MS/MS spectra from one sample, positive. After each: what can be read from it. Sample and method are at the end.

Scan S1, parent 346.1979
(86.097 | 100) [C5H12N+]  (72.081 | 83) [C4H10N+]  (283.129 | 68) [C13H19N2O5+ loss of C2H9NO]  (185.165 | 45) [C10H21N2O+]  (216.098 | 40) [C8H14N3O4+]  (186.113 | 35) [C9H16NO3+]  (60.045 | 31) [C2H6NO+]  (105.066 | 28) [C3H9N2O2+]  (118.086 | 28) [C5H12NO2+]  (74.060 | 27) [C3H8NO+]  (183.113 | 25) [C9H15N2O2+]  (182.129 | 24) [C9H16N3O+]  (188.103 | 21) [C7H14N3O3+]  (171.076 | 21) [C7H11N2O3+]  (116.071 | 19) [C5H10NO2+]  (132.102 | 18) [C6H14NO2+]  (211.108 | 18) [C10H15N2O3+]  (213.160 | 17) [C11H21N2O2+]  (311.160 | 16) [C15H23N2O5+ loss of H2O + NH3]  (293.149 | 16) [C15H21N2O4+ loss of 2 H2O + NH3]  (169.050 | 15) [C8H9O4+]  (70.066 | 14) [C4H8N+]
What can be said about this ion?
Ion formula probably C15H28N3O6+. Observed at 44 s.
Possible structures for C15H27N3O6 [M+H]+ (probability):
  Ile-Val-Asp, CCC(C)C(N)C(=O)NC(C(=O)NC(CC(=O)O)C(=O)O)C(C)C: 0.07
  Leu-Asp-Val, CC(C)CC(N)C(=O)NC(CC(=O)O)C(=O)NC(C(=O)O)C(C)C: 0.06
  Leu-Val-Asp, CC(C)CC(N)C(=O)NC(C(=O)NC(CC(=O)O)C(=O)O)C(C)C: 0.05
  Asp-Ile-Val, CCC(C)C(NC(=O)C(N)CC(=O)O)C(=O)NC(C(=O)O)C(C)C: 0.03
  other: 0.79

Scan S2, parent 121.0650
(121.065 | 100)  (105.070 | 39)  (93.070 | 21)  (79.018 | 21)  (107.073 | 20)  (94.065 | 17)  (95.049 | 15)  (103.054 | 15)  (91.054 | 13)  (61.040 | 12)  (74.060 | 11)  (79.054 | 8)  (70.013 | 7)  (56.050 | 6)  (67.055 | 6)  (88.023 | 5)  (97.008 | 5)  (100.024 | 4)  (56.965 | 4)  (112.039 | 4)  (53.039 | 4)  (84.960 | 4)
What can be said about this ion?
Composition C8H9O+; not identified further. Observed at 46 s.

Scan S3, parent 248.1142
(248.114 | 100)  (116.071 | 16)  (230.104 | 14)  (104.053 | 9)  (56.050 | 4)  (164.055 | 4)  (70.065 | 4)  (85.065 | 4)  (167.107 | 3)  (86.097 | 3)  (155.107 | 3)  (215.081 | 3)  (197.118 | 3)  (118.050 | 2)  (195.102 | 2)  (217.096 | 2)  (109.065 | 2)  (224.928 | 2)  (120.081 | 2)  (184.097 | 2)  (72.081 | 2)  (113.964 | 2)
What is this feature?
Ion formula probably C10H19N2O3S+. The selected precursor is its M+1 isotope peak. Observed at 50 s.

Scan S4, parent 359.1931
(359.193 | 100) [precursor]  (86.096 | 43) [C5H12N+]  (313.187 | 31) [C14H25N4O4+ loss of CH2O2]  (155.071 | 19) [C8H11O3+]  (199.061 | 18) [C9H11O5+]  (140.047 | 14) [C7H8O3+•]  (116.071 | 12) [C5H10NO2+]  (295.177 | 11) [C14H23N4O3+ loss of CH2O2 + H2O]  (200.128 | 9) [C10H18NO3+]  (199.181 | 8) [C11H23N2O+]  (307.166 | 7)  (84.081 | 7) [C5H10N+]  (72.081 | 6) [C4H10N+]  (85.029 | 6) [C4H5O2+]  (132.102 | 5) [C6H14NO2+]  (74.060 | 5) [C3H8NO+]  (129.102 | 5) [C6H13N2O+]  (70.065 | 5) [C4H8N+]  (267.181 | 4)  (325.176 | 4)  (181.050 | 4) [C9H9O4+]  (145.050 | 4) [C6H9O4+]
Annotation?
Ion formula probably C15H27N4O6+. A better scan would help confirm this. Observed at 60 s.

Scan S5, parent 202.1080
(119.016 | 100)  (167.070 | 80) [C9H11O3+ loss of H2O + NH3]  (185.081 | 80) [C9H13O4+ loss of NH3]  (125.060 | 79) [C7H9O2+ loss of C2H7NO2]  (149.060 | 34) [C9H9O2+ loss of 2 H2O + NH3]  (139.076 | 23) [C8H11O2+ loss of CH5NO2]  (121.065 | 22) [C8H9O+ loss of CH7NO3]  (113.060 | 19) [C6H9O2+ loss of C3H7NO2]  (86.096 | 18)  (73.029 | 15) [C3H5O2+]  (202.108 | 15) [precursor]  (111.044 | 13) [C6H7O2+ loss of C3H9NO2]  (97.065 | 11) [C6H9O+]  (123.081 | 11) [C8H11O+ loss of CH5NO3]  (60.045 | 10)  (101.060 | 10) [C5H9O2+]  (156.102 | 10) [C8H14NO2+ loss of CH2O2]  (95.086 | 9) [C7H11+]  (99.044 | 8) [C5H7O2+]  (111.081 | 8) [C7H11O+ loss of C2H5NO3]  (184.097 | 8) [C9H14NO3+ loss of H2O]  (81.070 | 8) [C6H9+]
Best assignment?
C9H16NO4+; most likely C9H12O4 as [M+NH4]+. No structure assigned. Observed at 65 s.
Possible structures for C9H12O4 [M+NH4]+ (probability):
  CC1(C2CCC(=O)O2)CCC(=O)O1 (in silico): 0.11
  other: 0.89

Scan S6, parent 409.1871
(188.071 | 100) [C11H10NO2+]  (205.098 | 29) [C11H13N2O2+]  (146.060 | 20) [C9H8NO+]  (189.075 | 13)  (235.108 | 12) [C12H15N2O3+]  (136.076 | 11) [C8H10NO+]  (86.097 | 8) [C5H12N+]  (116.071 | 6) [C5H10NO2+]  (120.081 | 5) [C8H10N+]  (70.065 | 5) [C4H8N+]  (84.081 | 4) [C5H10N+]  (72.081 | 4)  (81.034 | 4)  (112.050 | 4)  (182.130 | 3)  (249.159 | 3)  (206.101 | 3)  (148.061 | 3)  (144.081 | 3)  (182.081 | 2)  (132.081 | 2)  (147.064 | 2)
Best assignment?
C22H25N4O4+; most likely C22H24N4O4 as [M+H]+. No structure assigned. Likely class: Carboxylic acids and derivatives. Observed at 67 s.
Possible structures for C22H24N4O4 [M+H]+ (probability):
  NCC(=O)NC(Cc1ccccc1)C(=O)NC(Cc1c[nH]c2ccccc12)C(=O)O: 0.33
  NC(Cc1ccccc1)C(=O)NCC(=O)NC(Cc1c[nH]c2ccccc12)C(=O)O: 0.09
  other: 0.58

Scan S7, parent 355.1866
(355.186 | 100) [precursor]  (309.181 | 33) [C16H25N2O4+ loss of CH2O2]  (320.113 | 14)  (338.125 | 14)  (120.081 | 10) [C8H10N+]  (292.118 | 8) [C15H18NO5+ loss of C2H9NO]  (86.097 | 5) [C5H12N+]  (70.065 | 5) [C4H8N+]  (179.118 | 5) [C10H15N2O+]  (263.175 | 5) [C15H23N2O2+ loss of C2H4O4]  (84.081 | 4) [C5H10N+]  (310.185 | 4)  (72.081 | 4) [C4H10N+]  (111.044 | 4) [C6H7O2+]  (130.065 | 4) [C9H8N+]  (85.065 | 4) [C5H9O+]  (132.081 | 4) [C9H10N+]  (225.123 | 4) [C11H17N2O3+]  (337.139 | 4)  (129.103 | 3) [C6H13N2O+]  (301.118 | 3)  (277.026 | 3)
Best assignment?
C17H27N2O6+; most likely C17H26N2O6 as [M+H]+. No structure assigned. Observed at 69 s.
Possible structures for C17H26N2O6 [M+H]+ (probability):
  CC(C)CC(C(=O)O)N1CC2OC(C(=O)N3CCCCC3)C(O2)C1=O: 0.20
  CC(C)CC1C(=O)N2CCCC2C2(O)OC(C(=O)O)(C(C)C)C(=O)N12: 0.15
  other: 0.65

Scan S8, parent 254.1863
(95.060 | 100) [C5H7N2+]  (254.186 | 92) [precursor]  (112.087 | 89) [C5H10N3+]  (236.176 | 54) [C13H22N3O+ loss of H2O]  (87.044 | 24) [C4H7O2+]  (89.060 | 23)  (167.086 | 19)  (227.175 | 17) [C12H23N2O2+ loss of HCN]  (239.149 | 14)  (133.086 | 14)  (218.165 | 13) [C13H20N3+ loss of 2 H2O]  (210.113 | 12)  (158.117 | 12) [C8H16NO2+ loss of C5H8N2]  (192.103 | 10)  (237.179 | 9)  (70.065 | 9) [C4H8N+]  (126.055 | 8) [C6H8NO2+]  (178.087 | 6)  (132.081 | 6) [C9H10N+]  (208.133 | 6) [C12H18NO2+ loss of CH6N2]  (160.076 | 6)  (169.134 | 6) [C9H17N2O+ loss of C4H7NO]
Annotation?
C13H24N3O2+; most likely C13H23N3O2 as [M+H]+. No structure assigned. Observed at 70 s.

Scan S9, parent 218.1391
(188.071 | 100)  (132.081 | 77)  (183.066 | 73)  (141.091 | 72) [C8H13O2+ loss of C2H7NO2]  (87.044 | 68) [C4H7O2+]  (146.060 | 61)  (97.065 | 59) [C6H9O+]  (182.082 | 59)  (137.060 | 58) [C8H9O2+ loss of C2H11NO2]  (72.081 | 58)  (125.060 | 56) [C7H9O2+ loss of C3H11NO2]  (183.102 | 51) [C10H15O3+ loss of H2O + NH3]  (114.092 | 50)  (154.086 | 42) [C8H12NO2+ loss of C2H8O2]  (123.081 | 36) [C8H11O+ loss of C2H9NO3]  (113.964 | 35)  (155.107 | 32) [C9H15O2+ loss of CH5NO2]  (172.943 | 31)  (165.091 | 31) [C10H13O2+ loss of 2 H2O + NH3]  (74.060 | 30)  (167.107 | 27)  (85.065 | 27) [C5H9O+]
What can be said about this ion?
Composition C10H20NO4+; not identified further. Observed at 71 s.

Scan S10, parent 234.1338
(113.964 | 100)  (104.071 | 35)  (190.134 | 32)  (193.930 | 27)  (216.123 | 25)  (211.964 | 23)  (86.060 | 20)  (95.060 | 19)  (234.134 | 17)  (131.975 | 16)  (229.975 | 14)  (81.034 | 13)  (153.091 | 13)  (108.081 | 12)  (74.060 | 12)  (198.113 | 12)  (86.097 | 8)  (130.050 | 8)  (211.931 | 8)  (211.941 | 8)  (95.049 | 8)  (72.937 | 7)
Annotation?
C10H20NO5+; most likely C10H19NO5 as [M+H]+. No structure assigned. Some main peaks are unassigned, so the spectrum may be mixed. Observed at 74 s.

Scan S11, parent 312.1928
(312.193 | 100) [precursor]  (151.039 | 83) [C8H7O3+]  (266.186 | 51) [C14H24N3O2+ loss of CH2O2]  (116.071 | 31) [C5H10NO2+]  (110.072 | 28) [C5H8N3+]  (70.065 | 23) [C4H8N+]  (72.081 | 23) [C4H10N+]  (87.044 | 19) [C4H7O2+]  (86.097 | 19) [C5H12N+]  (268.166 | 18) [C13H22N3O3+ loss of C2H4O]  (81.034 | 18) [C5H5O+]  (84.081 | 15) [C5H10N+]  (254.105 | 14)  (171.149 | 13) [C9H19N2O+]  (169.050 | 13) [C8H9O4+]  (221.165 | 13) [C13H21N2O+ loss of C2H5NO3]  (134.097 | 12) [C9H12N+]  (180.029 | 12)  (169.134 | 12) [C9H17N2O+]  (197.129 | 11) [C10H17N2O2+]  (248.128 | 11) [C14H18NO3+ loss of CH8N2O]  (151.034 | 11)
Annotation?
C15H26N3O4+; most likely C15H25N3O4 as [M+H]+. No structure assigned. A better scan would help confirm this. Observed at 76 s.

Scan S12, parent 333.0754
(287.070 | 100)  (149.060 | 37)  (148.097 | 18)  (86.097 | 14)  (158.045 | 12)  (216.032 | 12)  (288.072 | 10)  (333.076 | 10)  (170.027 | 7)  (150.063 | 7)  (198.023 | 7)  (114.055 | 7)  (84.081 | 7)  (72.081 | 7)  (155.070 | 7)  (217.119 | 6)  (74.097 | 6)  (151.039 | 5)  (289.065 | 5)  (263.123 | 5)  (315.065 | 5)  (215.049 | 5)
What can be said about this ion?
Precursor loses CH2O2 to 287.070. Ranked ion formulas (unconfirmed): C12H17N2O7S+ (score 0.85, explains 89%). If right, neutral C12H16N2O7S, [M+H]+. Under C12H17N2O7S+: main product ions: 315.065 C12H15N2O6S+, 287.070 C11H15N2O5S+, 217.119 C9H17N2O4+, 216.032 C8H10NO4S+, 215.049 C8H11N2O3S+, 198.023 C8H8NO3S+, 170.027 C7H8NO2S+, 158.045 C6H8NO4+, 155.070 C8H11O3+, 151.039 C8H7O3+, 149.060 C9H9O2+, 148.097 C6H14NO3+, 114.055 C5H8NO2+, 86.097 C5H12N+, 84.081 C5H10N+, 74.097 C4H12N+, 72.081 C4H10N+. Observed at 84 s.

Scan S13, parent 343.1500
(266.102 | 100) [C13H16NO5+ loss of C2H7NO2]  (70.065 | 58) [C4H8N+]  (308.113 | 57) [C15H18NO6+ loss of H2O + NH3]  (86.097 | 39) [C5H12N+]  (89.060 | 37) [C4H9O2+]  (175.119 | 33)  (133.086 | 32) [C6H13O3+]  (220.097 | 31) [C12H14NO3+]  (116.071 | 27) [C5H10NO2+]  (185.093 | 26) [C8H13N2O3+]  (290.102 | 25) [C15H16NO5+ loss of 2 H2O + NH3]  (238.107 | 24) [C12H16NO4+]  (265.118 | 24) [C13H17N2O4+ loss of C2H6O3]  (262.108 | 22) [C14H16NO4+ loss of CH7NO3]  (163.075 | 21) [C10H11O2+]  (283.129 | 21) [C13H19N2O5+ loss of C2H4O2]  (87.044 | 20) [C4H7O2+]  (163.042 | 20)  (267.106 | 19)  (280.119 | 15) [C14H18NO5+ loss of CH5NO2]  (181.050 | 14) [C9H9O4+]  (84.081 | 13) [C5H10N+]
What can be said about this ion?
Ion formula probably C15H23N2O7+. This spectrum alone may not be enough to confirm it. Observed at 89 s.

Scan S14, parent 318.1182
(139.039 | 100) [C7H7O3+]  (121.029 | 33) [C7H5O2+]  (236.985 | 13)  (301.118 | 11)  (85.028 | 8) [C4H5O2+]  (254.995 | 8)  (140.042 | 6)  (260.001 | 6)  (72.081 | 5)  (224.985 | 4)  (86.097 | 4)  (273.054 | 4)  (211.006 | 3)  (84.081 | 3)  (87.044 | 3)  (70.065 | 3)  (278.011 | 3)  (116.071 | 2)  (166.979 | 2)  (122.032 | 2)  (127.039 | 2)
Annotation?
[M+NH4]+ of C13H16O8; a weak lead is Benzoic acid + 1O, O-Hex, O=C(O)c1ccc(OC2OC(CO)C(O)C(O)C2O)cc1 or something close to it. Likely class: Organooxygen compounds. Observed at 91 s.
Possible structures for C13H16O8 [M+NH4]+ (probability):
  Benzoic acid + 1O, O-Hex, O=C(O)c1ccc(OC2OC(CO)C(O)C(O)C2O)cc1: 0.14
  glucosyl salicylate, O=C(OC1OC(CO)C(O)C(O)C1O)c1ccccc1O: 0.04
  1-(4-Hydroxybenzoyl)glucose, O=C(OC1OC(CO)C(O)C(O)C1O)c1ccc(O)cc1: 0.04
  other: 0.78

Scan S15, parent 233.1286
(102.055 | 100) [C4H8NO2+]  (188.071 | 70) [C11H10NO2+ loss of C2H7N]  (113.964 | 42)  (146.060 | 32) [C9H8NO+ loss of C4H9NO]  (193.930 | 15)  (233.129 | 10) [precursor]  (189.074 | 8)  (74.060 | 8) [C3H8NO+]  (158.118 | 7)  (131.975 | 7)  (199.097 | 6)  (181.086 | 6)  (144.081 | 6) [C10H10N+ loss of C3H7NO2]  (211.941 | 5)  (211.931 | 5)  (103.058 | 4)  (111.968 | 4)  (135.081 | 4)  (147.064 | 4)  (93.070 | 3)  (155.070 | 3)  (86.097 | 3)
Which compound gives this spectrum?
[M+H]+ of C13H16N2O2; best candidate, uncertain: 2-(dimethylamino)-3-(1H-indol-3-yl)propanoic acid, CN(C)C(Cc1c[nH]c2ccccc12)C(=O)O. Likely class: Indoles and derivatives. Observed at 92 s.
Possible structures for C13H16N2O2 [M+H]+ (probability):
  2-(dimethylamino)-3-(1H-indol-3-yl)propanoic acid, CN(C)C(Cc1c[nH]c2ccccc12)C(=O)O: 0.69
  other: 0.31

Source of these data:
Species: Homo sapiens
MS platform: Q Exactive
Study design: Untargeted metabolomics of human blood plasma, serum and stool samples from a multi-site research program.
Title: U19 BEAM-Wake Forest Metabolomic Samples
